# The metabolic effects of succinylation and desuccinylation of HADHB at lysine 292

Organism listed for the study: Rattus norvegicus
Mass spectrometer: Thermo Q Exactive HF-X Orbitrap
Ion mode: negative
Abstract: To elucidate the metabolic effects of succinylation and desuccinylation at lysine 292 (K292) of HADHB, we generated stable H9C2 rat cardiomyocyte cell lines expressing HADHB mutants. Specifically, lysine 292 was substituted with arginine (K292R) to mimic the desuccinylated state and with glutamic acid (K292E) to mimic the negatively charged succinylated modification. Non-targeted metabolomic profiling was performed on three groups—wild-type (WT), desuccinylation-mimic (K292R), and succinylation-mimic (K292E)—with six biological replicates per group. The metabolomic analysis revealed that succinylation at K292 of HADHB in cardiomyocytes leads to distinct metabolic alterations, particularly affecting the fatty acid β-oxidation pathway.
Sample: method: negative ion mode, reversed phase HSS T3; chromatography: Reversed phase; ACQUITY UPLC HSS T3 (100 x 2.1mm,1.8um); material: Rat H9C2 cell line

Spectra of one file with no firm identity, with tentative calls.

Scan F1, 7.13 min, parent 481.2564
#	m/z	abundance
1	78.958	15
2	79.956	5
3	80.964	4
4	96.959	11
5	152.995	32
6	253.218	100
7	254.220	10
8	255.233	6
Ion formula probably C22H42O9P-. The call may need more than this one scan.

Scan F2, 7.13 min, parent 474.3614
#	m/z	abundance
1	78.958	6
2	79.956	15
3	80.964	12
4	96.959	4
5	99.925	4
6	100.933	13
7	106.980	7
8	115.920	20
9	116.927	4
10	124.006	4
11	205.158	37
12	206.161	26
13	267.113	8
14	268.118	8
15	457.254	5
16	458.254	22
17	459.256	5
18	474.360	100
Likely formula C26H53NO4S ([M-H]-, ion C26H52NO4S-).

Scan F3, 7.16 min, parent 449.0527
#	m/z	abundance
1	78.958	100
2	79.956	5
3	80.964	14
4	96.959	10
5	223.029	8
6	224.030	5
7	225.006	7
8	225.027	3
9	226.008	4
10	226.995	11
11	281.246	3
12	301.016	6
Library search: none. Tentative formulas, best first: C14H18N4O9PS-, score 0.16.

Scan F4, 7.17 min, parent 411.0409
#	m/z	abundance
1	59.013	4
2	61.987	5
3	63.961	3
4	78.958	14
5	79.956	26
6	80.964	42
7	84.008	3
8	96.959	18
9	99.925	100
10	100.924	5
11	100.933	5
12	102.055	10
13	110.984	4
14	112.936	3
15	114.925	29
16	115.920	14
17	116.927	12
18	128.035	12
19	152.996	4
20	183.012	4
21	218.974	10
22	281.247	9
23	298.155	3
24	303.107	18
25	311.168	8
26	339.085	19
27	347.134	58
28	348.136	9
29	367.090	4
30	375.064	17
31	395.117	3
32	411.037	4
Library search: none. No confident formula. Small ions: 128.035 C5H6NO3-, 102.055 C4H8NO2-.

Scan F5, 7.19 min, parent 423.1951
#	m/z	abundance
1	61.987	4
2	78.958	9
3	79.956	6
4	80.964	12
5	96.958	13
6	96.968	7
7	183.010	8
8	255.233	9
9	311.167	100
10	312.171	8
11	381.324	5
Ion formula probably C21H31N2O5S-.
Annotated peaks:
- 80.964 = HO3S-
- 183.010 = C8H7O3S-
- 311.167 = C17H27O3S-

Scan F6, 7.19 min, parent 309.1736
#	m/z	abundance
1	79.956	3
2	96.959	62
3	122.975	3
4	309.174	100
[M-H]- of C14H30O5S; probably C12-ae1s (tentative), CCCCCCCCCCCCOCCOS(=O)(=O)O or a near isomer. Likely class: Organic sulfuric acids and derivatives.
Annotated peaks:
- 96.959 = HO4S-
- 122.975 = C2H3O4S-
- 309.174 = C14H29O5S- (precursor)
Ranked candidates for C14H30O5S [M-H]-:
- C12-ae1s (tentative), CCCCCCCCCCCCOCCOS(=O)(=O)O, p=0.81
- none of these, p=0.19

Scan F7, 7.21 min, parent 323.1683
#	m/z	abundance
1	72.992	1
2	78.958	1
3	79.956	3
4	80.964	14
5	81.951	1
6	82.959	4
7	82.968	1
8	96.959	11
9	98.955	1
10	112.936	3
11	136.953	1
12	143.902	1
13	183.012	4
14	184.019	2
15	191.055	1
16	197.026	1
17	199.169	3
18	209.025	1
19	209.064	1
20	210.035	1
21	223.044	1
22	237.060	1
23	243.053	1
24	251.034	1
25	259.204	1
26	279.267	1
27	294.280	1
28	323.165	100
Ion formula probably C18H27O3S-. The call may need more than this one scan.
Annotated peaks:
- 72.992 = C2HO3-
- 80.964 = HO3S-
- 183.012 = C8H7O3S-
- 184.019 = C8H8O3S-•
- 197.026 = C9H9O3S-
- 199.169 = C12H23O2-
- 209.025 = C10H9O3S-
- 259.204 = C18H27O-
- 323.165 = C18H27O3S- (precursor)

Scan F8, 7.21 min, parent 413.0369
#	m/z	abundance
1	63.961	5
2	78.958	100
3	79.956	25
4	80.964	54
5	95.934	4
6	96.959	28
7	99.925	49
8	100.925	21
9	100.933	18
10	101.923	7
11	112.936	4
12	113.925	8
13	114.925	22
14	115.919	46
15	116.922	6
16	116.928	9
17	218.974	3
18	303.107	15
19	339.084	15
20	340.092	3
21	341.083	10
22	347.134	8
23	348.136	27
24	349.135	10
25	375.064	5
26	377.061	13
Reads as inorganic or metal-containing ion.

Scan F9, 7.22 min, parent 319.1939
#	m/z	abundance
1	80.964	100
Likely formula C16H32O4S ([M-H]-, ion C16H31O4S-). This scan alone may not settle the call.
Annotated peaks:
- 80.964 = HO3S-
Ranked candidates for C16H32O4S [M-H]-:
- 3-oxohexadecane-1-sulfonic acid, CCCCCCCCCCCCCC(=O)CCS(=O)(=O)O, p=0.11
- 1-oxohexadecane-2-sulfonic acid, CCCCCCCCCCCCCCC(C=O)S(=O)(=O)O, p=0.04
- 1-oxohexadecane-1-sulfonic acid, CCCCCCCCCCCCCCCC(=O)S(=O)(=O)O, p=0.03
- none of these, p=0.82

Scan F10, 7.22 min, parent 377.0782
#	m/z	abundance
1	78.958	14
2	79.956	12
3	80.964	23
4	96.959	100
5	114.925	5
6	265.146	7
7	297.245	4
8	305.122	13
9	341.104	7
Reads as inorganic or metal-containing ion.

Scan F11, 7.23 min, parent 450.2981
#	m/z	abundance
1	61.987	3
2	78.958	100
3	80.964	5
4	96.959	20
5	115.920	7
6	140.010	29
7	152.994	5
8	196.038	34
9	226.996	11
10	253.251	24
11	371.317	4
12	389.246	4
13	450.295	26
Ion formula probably C22H45NO6P-. The call may need more than this one scan.
Annotated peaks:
- 78.958 = O3P-
- 140.010 = C2H7NO4P-
- 152.994 = C3H6O5P-
- 253.251 = C17H33O-
- 450.295 = C22H45NO6P- (precursor)

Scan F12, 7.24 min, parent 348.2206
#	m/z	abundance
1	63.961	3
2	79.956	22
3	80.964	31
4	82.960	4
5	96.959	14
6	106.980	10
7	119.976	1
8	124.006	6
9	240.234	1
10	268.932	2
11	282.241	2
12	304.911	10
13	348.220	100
A weak lead: FA 15:0 amide of taurine, C17H35NO4S, [M-H]-.
Annotated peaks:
- 80.964 = HO3S-
- 96.959 = HO4S-
- 106.980 = C2H3O3S-
- 119.976 = C2H2NO3S-
- 124.006 = C2H6NO3S-
- 282.241 = C17H32NO2-
- 348.220 = C17H34NO4S- (precursor)

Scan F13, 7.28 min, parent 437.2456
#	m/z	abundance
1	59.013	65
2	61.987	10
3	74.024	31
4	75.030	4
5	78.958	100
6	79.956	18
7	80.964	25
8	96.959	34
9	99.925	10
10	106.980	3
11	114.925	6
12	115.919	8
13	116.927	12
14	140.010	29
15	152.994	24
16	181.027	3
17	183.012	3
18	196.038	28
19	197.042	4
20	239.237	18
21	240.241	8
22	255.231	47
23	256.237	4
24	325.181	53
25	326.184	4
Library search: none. No confident formula. Small ions: 74.024 C2H4NO2-, 59.013 C2H3O2-.

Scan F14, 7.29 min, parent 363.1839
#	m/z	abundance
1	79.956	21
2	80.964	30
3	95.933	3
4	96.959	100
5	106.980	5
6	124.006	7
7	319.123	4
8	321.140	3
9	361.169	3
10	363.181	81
Ion formula probably C17H31O6S-.
Annotated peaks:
- 80.964 = HO3S-
- 96.959 = HO4S-
- 106.980 = C2H3O3S-
- 363.181 = C17H31O6S- (precursor)

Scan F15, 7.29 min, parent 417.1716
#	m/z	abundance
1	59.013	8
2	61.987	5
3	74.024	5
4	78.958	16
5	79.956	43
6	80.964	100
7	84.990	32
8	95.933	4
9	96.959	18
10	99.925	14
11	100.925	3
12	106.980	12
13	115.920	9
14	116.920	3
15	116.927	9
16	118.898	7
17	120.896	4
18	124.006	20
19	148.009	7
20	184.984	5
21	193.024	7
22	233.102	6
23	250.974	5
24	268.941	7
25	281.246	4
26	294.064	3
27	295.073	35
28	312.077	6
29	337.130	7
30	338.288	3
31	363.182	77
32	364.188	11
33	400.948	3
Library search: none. No confident formula. Small ions: 74.024 C2H4NO2-, 59.013 C2H3O2-.

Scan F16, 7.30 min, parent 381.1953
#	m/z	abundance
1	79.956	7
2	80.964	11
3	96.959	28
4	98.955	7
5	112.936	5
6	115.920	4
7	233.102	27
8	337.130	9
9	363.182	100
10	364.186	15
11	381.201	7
Ion formula probably C17H33O7S-. This ion alone may not settle the call.
Annotated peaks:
- 80.964 = HO3S-
- 96.959 = HO4S-
- 233.102 = C10H17O6-
- 337.130 = C14H25O7S-
- 363.182 = C17H31O6S-
